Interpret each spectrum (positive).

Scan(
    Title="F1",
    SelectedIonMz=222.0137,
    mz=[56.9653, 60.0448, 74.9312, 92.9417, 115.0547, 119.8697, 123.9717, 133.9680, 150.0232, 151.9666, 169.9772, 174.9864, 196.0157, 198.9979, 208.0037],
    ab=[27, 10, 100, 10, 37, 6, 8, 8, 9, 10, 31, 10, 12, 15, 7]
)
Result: Likely inorganic or metal-containing ion. tR 911 s.

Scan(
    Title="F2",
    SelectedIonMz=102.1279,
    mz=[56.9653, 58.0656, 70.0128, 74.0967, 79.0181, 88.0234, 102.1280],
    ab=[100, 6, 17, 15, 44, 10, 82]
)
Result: Ion formula probably C6H16N+. This spectrum alone may not be enough to confirm it. Some main peaks are unassigned, so the spectrum may be mixed. tR 915 s.

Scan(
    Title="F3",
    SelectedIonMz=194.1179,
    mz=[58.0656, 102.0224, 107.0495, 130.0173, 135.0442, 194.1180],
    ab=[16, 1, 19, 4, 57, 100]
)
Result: [M]+ of C11H16NO2; a weak lead is (4-carboxyphenyl)methyl-trimethylazanium, C[N+](C)(C)Cc1ccc(C(=O)O)cc1 or something close to it. tR 933 s.
Structure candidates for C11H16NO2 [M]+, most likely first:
- (4-carboxyphenyl)methyl-trimethylazanium, C[N+](C)(C)Cc1ccc(C(=O)O)cc1 0.42
- (3-carboxyphenyl)methyl-trimethylazanium, C[N+](C)(C)Cc1cccc(C(=O)O)c1 0.06
- other 0.52
Fragment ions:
- 58.0656 = C3H8N+ (C8H8O2 lost)
- 107.0495 = C7H7O+ (C4H9NO lost)
- 135.0442 = C8H7O2+ (C3H9N lost)
- 194.1180 = C11H16NO2+ (precursor)

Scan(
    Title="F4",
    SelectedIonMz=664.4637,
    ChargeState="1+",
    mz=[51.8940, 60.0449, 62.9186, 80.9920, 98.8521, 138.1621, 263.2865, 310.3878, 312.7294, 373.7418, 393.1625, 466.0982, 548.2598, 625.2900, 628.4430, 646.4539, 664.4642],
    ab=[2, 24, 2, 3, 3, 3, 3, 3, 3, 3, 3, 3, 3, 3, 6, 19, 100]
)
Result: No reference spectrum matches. Candidate ion formulas, none certain: C34H66NO11+ (score 0.73, explains 34%). If right, neutral C34H65NO11, [M+H]+. Under C34H66NO11+: fragments: 646.4539 C34H64NO10+, 628.4430 C34H62NO9+, 60.0449 C2H6NO+. Neutral losses: H2O to 646.4539, 2 H2O to 628.4430. tR 946 s.

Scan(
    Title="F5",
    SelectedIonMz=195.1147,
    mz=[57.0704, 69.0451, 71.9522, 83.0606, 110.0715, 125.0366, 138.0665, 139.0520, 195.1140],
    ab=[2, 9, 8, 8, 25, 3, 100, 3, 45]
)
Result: Ion formula probably C8H20O3P+. This spectrum alone may not be enough to confirm it. tR 969 s.

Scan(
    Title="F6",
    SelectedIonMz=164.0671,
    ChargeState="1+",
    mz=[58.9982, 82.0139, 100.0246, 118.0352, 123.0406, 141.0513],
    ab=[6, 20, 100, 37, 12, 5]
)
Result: Probably not a sample metabolite as such: magnesium adduct ion, MgC6H10N3O+. tR 977 s.

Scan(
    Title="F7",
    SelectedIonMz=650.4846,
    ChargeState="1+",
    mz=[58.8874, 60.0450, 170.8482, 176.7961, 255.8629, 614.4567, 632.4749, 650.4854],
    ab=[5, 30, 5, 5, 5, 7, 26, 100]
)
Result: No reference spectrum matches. Candidate ion formulas, none certain: C34H68NO10+ (score 0.81, explains 48%). If right, neutral C34H67NO10, [M+H]+. Under C34H68NO10+: fragment formulas: 632.4749 C34H66NO9+, 60.0450 C2H6NO+. Neutral losses: H2O to 632.4749. tR 977 s.

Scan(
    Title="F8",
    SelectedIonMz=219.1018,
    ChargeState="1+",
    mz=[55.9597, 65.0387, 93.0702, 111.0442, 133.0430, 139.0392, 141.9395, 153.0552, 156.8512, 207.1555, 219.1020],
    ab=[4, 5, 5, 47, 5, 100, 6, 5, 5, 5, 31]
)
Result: Likely formula C13H14O3 ([M+H]+, ion C13H15O3+). tR 989 s.
Structure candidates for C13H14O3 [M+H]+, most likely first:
- CC=CC=CC1Cc2cc(O)cc(O)c2O1 0.20
- CC=CC=CC1Cc2cc(O)c(O)cc2O1 0.09
- CC=CC=CC1Cc2c(O)cc(O)cc2O1 0.08
- other 0.63
Fragment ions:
- 65.0387 = C5H5+ (C8H10O3 lost)
- 93.0702 = C7H9+ (C6H6O3 lost)
- 111.0442 = C6H7O2+ (C7H8O lost)
- 139.0392 = C7H7O3+ (C6H8 lost)
- 153.0552 = C8H9O3+ (C5H6 lost)
- 219.1020 = C13H15O3+ (precursor)

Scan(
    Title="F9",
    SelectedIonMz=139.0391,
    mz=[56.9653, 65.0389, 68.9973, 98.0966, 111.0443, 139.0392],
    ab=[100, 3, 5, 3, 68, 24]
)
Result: Ion formula probably C7H7O3+. tR 989 s.

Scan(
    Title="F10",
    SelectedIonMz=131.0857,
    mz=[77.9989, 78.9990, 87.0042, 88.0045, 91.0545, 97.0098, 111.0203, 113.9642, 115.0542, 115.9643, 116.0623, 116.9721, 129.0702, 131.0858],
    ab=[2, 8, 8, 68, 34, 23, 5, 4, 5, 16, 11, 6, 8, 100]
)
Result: Ion formula probably C10H11+. tR 1007 s.

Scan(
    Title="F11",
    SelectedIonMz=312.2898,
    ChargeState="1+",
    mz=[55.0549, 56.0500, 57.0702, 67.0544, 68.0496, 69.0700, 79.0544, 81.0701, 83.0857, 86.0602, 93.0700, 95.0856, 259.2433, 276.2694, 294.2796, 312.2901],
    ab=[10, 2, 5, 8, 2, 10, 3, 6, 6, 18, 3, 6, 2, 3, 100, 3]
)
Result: A weak lead: SPB 19:2;O2, C19H37NO2, [M+H]+. tR 1009 s.
Fragment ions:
- 55.0549 = C4H7+
- 57.0702 = C4H9+
- 67.0544 = C5H7+
- 69.0700 = C5H9+
- 81.0701 = C6H9+
- 83.0857 = C6H11+
- 86.0602 = C4H8NO+
- 95.0856 = C7H11+
- 294.2796 = C19H36NO+ (H2O lost)
- 312.2901 = C19H38NO2+ (precursor)

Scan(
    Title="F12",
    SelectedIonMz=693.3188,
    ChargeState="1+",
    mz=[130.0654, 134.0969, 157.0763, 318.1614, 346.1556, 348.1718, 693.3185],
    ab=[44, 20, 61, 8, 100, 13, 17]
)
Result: [M+H]+ of C42H40N6O4; a weak lead is Cc1ccc(CC2NC(=O)C3CC4(C56CC7C(=O)NC(Cc8ccc(C)cc8)C(=O)N7C5Nc5ccccc56)c5ccccc5NC4N3C2=O)cc1 or something close to it. Likely class: Indoles and derivatives. tR 1016 s.
Structure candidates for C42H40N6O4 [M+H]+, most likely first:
- Ditryptophenaline, CN1C(=O)C2CC3(C45CC6C(=O)N(C)C(Cc7ccccc7)C(=O)N6C4Nc4ccccc45)c4ccccc4NC3N2C(=O)C1Cc1ccccc1 0.10
- Cc1ccccc1CC1NC(=O)C2CC3(C45CC6C(=O)NC(Cc7ccccc7C)C(=O)N6C4Nc4ccccc45)c4ccccc4NC3N2C1=O 0.05
- Cc1ccc(CC2NC(=O)C3CC4(C56CC7C(=O)NC(Cc8ccc(C)cc8)C(=O)N7C5Nc5ccccc56)c5ccccc5NC4N3C2=O)cc1 0.03
- Cc1cccc(CC2NC(=O)C3CC4(C56CC7C(=O)NC(Cc8cccc(C)c8)C(=O)N7C5Nc5ccccc56)c5ccccc5NC4N3C2=O)c1 (in silico) 0.03
- other 0.79
Fragment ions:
- 130.0654 = C9H8N+
- 134.0969 = C9H12N+
- 157.0763 = C10H9N2+
- 318.1614 = C20H20N3O+
- 346.1556 = C21H20N3O2+
- 348.1718 = C21H22N3O2+
- 693.3185 = C42H41N6O4+ (precursor)

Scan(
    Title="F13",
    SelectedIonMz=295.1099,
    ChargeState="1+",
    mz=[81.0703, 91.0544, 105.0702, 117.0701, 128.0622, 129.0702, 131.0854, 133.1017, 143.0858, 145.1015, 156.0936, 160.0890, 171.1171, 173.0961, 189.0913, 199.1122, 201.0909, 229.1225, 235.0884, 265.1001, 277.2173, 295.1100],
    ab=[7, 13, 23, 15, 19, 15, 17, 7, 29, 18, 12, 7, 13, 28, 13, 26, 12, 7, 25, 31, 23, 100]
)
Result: Ion formula probably C16H20ClO3+. tR 1020 s.
Fragment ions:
- 81.0703 = C6H9+
- 91.0544 = C7H7+
- 105.0702 = C8H9+ (C8H11ClO3 lost)
- 117.0701 = C9H9+ (C7H11ClO3 lost)
- 128.0622 = C10H8+•
- 129.0702 = C10H9+ (C6H11ClO3 lost)
- 131.0854 = C10H11+ (C6H9ClO3 lost)
- 133.1017 = C10H13+ (C6H7ClO3 lost)
- 143.0858 = C11H11+ (C5H9ClO3 lost)
- 145.1015 = C11H13+ (C5H7ClO3 lost)
- 156.0936 = C12H12+•
- 160.0890 = C11H12O+•
- 171.1171 = C13H15+ (C3H5ClO3 lost)
- 173.0961 = C12H13O+ (C4H7ClO2 lost)
- 189.0913 = C12H13O2+ (C4H7ClO lost)
- 199.1122 = C14H15O+ (C2H5ClO2 lost)
- 201.0909 = C13H13O2+ (C3H7ClO lost)
- 229.1225 = C15H17O2+ (CH3ClO lost)
- 235.0884 = C14H16ClO+ (C2H4O2 lost)
- 265.1001 = C15H18ClO2+ (CH2O lost)
- 295.1100 = C16H20ClO3+ (precursor)

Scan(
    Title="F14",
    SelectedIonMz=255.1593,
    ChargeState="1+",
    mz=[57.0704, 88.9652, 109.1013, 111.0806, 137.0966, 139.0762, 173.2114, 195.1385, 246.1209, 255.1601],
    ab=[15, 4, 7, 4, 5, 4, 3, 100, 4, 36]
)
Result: Likely formula C14H22O4 ([M+H]+, ion C14H23O4+). tR 1020 s.
Fragment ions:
- 57.0704 = C4H9+ (C10H14O4 lost)
- 109.1013 = C8H13+ (C6H10O4 lost)
- 111.0806 = C7H11O+ (C7H12O3 lost)
- 137.0966 = C9H13O+ (C5H10O3 lost)
- 139.0762 = C8H11O2+ (C6H12O2 lost)
- 195.1385 = C12H19O2+ (C2H4O2 lost)
- 255.1601 = C14H23O4+ (precursor)

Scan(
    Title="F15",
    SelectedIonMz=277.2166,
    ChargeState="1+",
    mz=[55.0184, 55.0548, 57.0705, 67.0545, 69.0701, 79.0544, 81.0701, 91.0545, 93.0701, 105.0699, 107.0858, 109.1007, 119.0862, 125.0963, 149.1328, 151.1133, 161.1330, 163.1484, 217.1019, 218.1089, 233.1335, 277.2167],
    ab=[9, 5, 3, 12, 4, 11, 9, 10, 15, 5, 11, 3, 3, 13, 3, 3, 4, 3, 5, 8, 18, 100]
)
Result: Composition C18H29O2+; not identified further. Likely class: Fatty Acyls. tR 1035 s.
Fragment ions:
- 55.0184 = C3H3O+
- 55.0548 = C4H7+
- 57.0705 = C4H9+
- 67.0545 = C5H7+
- 69.0701 = C5H9+
- 79.0544 = C6H7+ (C12H22O2 lost)
- 81.0701 = C6H9+ (C12H20O2 lost)
- 91.0545 = C7H7+ (C11H22O2 lost)
- 93.0701 = C7H9+ (C11H20O2 lost)
- 105.0699 = C8H9+ (C10H20O2 lost)
- 107.0858 = C8H11+ (C10H18O2 lost)
- 109.1007 = C8H13+ (C10H16O2 lost)
- 119.0862 = C9H11+ (C9H18O2 lost)
- 125.0963 = C8H13O+ (C10H16O lost)
- 149.1328 = C11H17+ (C7H12O2 lost)
- 161.1330 = C12H17+ (C6H12O2 lost)
- 163.1484 = C12H19+ (C6H10O2 lost)
- 277.2167 = C18H29O2+ (precursor)

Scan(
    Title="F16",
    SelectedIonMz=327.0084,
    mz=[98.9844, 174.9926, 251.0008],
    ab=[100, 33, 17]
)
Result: Ion formula probably C9H19Cl3O4P+. tR 1040 s.
Structure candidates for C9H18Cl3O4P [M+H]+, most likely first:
- Tris(2-chloropropyl) phosphate, CC(Cl)COP(=O)(OCC(C)Cl)OCC(C)Cl 0.39
- Tris(1-chloro-2-propyl)phosphate, CC(CCl)OP(=O)(OC(C)CCl)OC(C)CCl 0.17
- bis(1-chloropropan-2-yl) 2-chloropropyl phosphate, CC(Cl)COP(=O)(OC(C)CCl)OC(C)CCl 0.06
- 1-chloropropan-2-yl bis(2-chloropropyl) phosphate, CC(Cl)COP(=O)(OCC(C)Cl)OC(C)CCl 0.04
- Tris(3-chloropropyl) phosphate, O=P(OCCCCl)(OCCCCl)OCCCCl 0.04
- other 0.30

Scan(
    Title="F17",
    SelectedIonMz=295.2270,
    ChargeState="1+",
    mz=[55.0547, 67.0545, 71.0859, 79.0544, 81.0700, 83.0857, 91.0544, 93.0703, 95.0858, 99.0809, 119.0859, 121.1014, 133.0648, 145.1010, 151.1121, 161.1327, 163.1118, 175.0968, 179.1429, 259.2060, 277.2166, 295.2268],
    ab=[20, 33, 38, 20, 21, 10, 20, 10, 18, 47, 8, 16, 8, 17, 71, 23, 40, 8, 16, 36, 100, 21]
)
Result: Likely the lipid FA 18:3;O (C18H30O3, [M+H]+). tR 1045 s.
Fragment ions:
- 55.0547 = C4H7+
- 67.0545 = C5H7+
- 71.0859 = C5H11+
- 79.0544 = C6H7+
- 81.0700 = C6H9+
- 83.0857 = C6H11+
- 91.0544 = C7H7+
- 93.0703 = C7H9+
- 95.0858 = C7H11+
- 99.0809 = C6H11O+ (C12H20O2 lost)
- 119.0859 = C9H11+ (C9H20O3 lost)
- 121.1014 = C9H13+ (C9H18O3 lost)
- 133.0648 = C9H9O+ (C9H22O2 lost)
- 145.1010 = C11H13+ (C7H18O3 lost)
- 151.1121 = C10H15O+ (C8H16O2 lost)
- 161.1327 = C12H17+ (C6H14O3 lost)
- 163.1118 = C11H15O+ (C7H16O2 lost)
- 179.1429 = C12H19O+ (C6H12O2 lost)
- 259.2060 = C18H27O+ (2 H2O lost)
- 277.2166 = C18H29O2+ (H2O lost)
- 295.2268 = C18H31O3+ (precursor)

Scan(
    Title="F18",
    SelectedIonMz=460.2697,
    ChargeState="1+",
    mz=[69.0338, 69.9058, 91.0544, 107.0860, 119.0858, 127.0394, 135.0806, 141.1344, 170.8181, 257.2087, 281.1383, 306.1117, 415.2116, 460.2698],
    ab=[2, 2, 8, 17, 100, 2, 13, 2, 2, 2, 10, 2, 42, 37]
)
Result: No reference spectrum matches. Candidate ion formulas, none certain: C26H38NO6+ (score 0.86, explains 76%). Under C26H38NO6+: main product ions: 415.2116 C24H31O6+, 281.1383 C15H21O5+, 135.0806 C9H11O+, 119.0858 C9H11+, 107.0860 C8H11+, 91.0544 C7H7+. Neutral losses: C2H7N to 415.2116. tR 1045 s.

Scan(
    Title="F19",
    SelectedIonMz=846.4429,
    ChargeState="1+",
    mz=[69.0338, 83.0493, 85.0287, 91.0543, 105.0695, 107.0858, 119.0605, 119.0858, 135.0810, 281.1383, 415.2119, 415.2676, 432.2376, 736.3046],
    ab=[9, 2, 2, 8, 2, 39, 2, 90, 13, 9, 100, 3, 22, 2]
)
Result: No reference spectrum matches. No confident formula. By mass alone: 135.0810 C9H11O+, 119.0858 C9H11+, 107.0858 C8H11+, 91.0543 C7H7+, 69.0338 C4H5O+. tR 1049 s.

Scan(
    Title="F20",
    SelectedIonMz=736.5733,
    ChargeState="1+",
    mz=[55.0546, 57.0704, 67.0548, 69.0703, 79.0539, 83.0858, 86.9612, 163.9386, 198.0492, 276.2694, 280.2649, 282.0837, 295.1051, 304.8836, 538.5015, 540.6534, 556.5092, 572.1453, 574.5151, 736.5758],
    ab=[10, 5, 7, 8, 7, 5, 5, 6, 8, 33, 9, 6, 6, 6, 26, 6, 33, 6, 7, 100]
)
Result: Likely formula C43H77NO8 ([M+H]+, ion C43H78NO8+). Likely class: Sphingolipids. tR 1050 s.
Fragment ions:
- 55.0546 = C4H7+
- 57.0704 = C4H9+
- 67.0548 = C5H7+
- 69.0703 = C5H9+
- 79.0539 = C6H7+
- 83.0858 = C6H11+
- 276.2694 = C19H34N+
- 280.2649 = C18H34NO+
- 295.1051 = C14H17NO6+•
- 556.5092 = C37H66NO2+ (C6H12O6 lost)
- 736.5758 = C43H78NO8+ (precursor)

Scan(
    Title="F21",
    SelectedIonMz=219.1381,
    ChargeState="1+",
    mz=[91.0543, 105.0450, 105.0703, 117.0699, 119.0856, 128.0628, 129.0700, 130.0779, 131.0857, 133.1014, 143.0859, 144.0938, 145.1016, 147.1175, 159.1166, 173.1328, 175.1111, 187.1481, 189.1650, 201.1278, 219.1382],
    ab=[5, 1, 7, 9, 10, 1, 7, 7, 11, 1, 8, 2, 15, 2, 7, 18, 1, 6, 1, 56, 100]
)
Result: [M+H]+ of C14H18O2; a weak lead is Pterosin B, Cc1cc2c(c(C)c1CCO)C(=O)C(C)C2 or something close to it. tR 1054 s.
Structure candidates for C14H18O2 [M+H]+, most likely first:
- Pterosin B, Cc1cc2c(c(C)c1CCO)C(=O)C(C)C2 0.45
- 5-ethyl-3-hydroxy-3,8-dimethyl-1,2-dihydroazulen-6-one, CCc1cc2c(c(C)cc1=O)CCC2(C)O 0.03
- other 0.52
Fragment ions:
- 91.0543 = C7H7+ (C7H12O2 lost)
- 105.0703 = C8H9+ (C6H10O2 lost)
- 117.0699 = C9H9+ (C5H10O2 lost)
- 119.0856 = C9H11+ (C5H8O2 lost)
- 129.0700 = C10H9+ (C4H10O2 lost)
- 130.0779 = C10H10+•
- 131.0857 = C10H11+ (C4H8O2 lost)
- 143.0859 = C11H11+ (C3H8O2 lost)
- 145.1016 = C11H13+ (C3H6O2 lost)
- 159.1166 = C12H15+ (C2H4O2 lost)
- 173.1328 = C13H17+ (CH2O2 lost)
- 201.1278 = C14H17O+ (H2O lost)
- 219.1382 = C14H19O2+ (precursor)

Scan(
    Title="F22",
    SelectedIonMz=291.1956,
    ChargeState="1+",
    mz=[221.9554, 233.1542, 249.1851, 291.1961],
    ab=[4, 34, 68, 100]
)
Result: Likely formula C18H26O3 ([M+H]+, ion C18H27O3+). tR 1084 s.
Fragment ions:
- 233.1542 = C15H21O2+ (C3H6O lost)
- 249.1851 = C16H25O2+ (C2H2O lost)
- 291.1961 = C18H27O3+ (precursor)

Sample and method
Organisms in the study include: Eurotium cristatum, Cladosporium tenuissimum, Penicillium sp., Penicillium oxalicum
This injection: method: Q Exactive; treatment: EGCG bioconversion by fungus; medium: tea-based medium
Project: 15 fungal isolates bioconversion EGCG
Accession: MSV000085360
